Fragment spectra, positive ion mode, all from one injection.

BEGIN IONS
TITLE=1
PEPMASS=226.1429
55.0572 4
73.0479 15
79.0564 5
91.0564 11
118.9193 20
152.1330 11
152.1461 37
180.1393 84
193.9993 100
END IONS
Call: Ion formula probably C12H20NO3+. Much of the strong signal is not assigned to this ion. It comes off at 987 s.

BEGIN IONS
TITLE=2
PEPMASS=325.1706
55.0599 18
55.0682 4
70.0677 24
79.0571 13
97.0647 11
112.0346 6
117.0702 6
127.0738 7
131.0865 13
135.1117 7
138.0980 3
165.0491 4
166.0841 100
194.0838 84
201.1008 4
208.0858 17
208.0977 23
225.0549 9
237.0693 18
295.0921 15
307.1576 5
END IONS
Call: By mass alone: 131.0865 C10H11+, 117.0702 C9H9+. It comes off at 987 s.

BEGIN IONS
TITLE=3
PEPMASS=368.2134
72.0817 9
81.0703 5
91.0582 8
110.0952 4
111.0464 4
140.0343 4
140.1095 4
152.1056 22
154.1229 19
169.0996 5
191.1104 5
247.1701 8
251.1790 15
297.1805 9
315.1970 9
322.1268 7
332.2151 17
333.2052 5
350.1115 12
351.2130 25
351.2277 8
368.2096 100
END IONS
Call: By mass alone: 140.0343 C6H6NO3+, 81.0703 C6H9+, 72.0817 C4H10N+. It comes off at 987 s.

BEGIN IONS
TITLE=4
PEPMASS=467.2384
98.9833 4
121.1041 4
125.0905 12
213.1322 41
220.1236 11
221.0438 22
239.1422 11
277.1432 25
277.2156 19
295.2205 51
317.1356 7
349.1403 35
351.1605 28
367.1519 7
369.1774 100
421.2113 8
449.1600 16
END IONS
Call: No annotation. It comes off at 988 s.

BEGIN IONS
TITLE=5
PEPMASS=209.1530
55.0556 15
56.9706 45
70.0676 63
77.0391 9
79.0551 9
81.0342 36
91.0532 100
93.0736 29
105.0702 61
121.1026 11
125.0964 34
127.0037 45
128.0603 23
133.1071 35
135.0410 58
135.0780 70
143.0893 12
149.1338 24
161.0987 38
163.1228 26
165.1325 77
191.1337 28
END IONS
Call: Precursor loses C2H4O2 to 149.1338. By mass alone: 163.1228 C10H15N2+, 105.0702 C8H9+, 81.0342 C5H5O+, 79.0551 C6H7+, 77.0391 C6H5+. It comes off at 989 s.

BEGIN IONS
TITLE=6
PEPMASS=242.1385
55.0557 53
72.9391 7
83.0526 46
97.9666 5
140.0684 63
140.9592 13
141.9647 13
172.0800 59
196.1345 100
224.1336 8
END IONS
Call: The ion is C12H20NO4+. This scan alone may not settle the call. It comes off at 989 s.

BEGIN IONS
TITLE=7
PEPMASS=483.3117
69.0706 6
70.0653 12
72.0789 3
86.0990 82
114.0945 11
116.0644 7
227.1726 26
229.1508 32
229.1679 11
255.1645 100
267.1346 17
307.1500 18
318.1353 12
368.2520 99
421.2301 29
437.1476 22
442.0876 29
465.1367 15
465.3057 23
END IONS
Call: By mass alone: 70.0653 C4H8N+, 69.0706 C5H9+. It comes off at 989 s.

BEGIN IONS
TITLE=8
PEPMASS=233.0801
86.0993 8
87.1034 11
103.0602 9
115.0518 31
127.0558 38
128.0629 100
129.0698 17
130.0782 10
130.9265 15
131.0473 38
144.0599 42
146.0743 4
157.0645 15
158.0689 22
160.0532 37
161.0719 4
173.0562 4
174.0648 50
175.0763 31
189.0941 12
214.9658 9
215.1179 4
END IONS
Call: Likely formula C13H12O4 ([M+H]+, ion C13H13O4+). Much of the strong signal is not assigned to this ion. It comes off at 990 s.

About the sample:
Source given for the study: vinegar
Mass spectrometer: Agilent 5977B,  TripleTOF5600
Sample: material: commercial vinegar
Title: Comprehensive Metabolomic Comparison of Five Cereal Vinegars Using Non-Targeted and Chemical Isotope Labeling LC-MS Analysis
Keywords: GC-MS, LC-MS
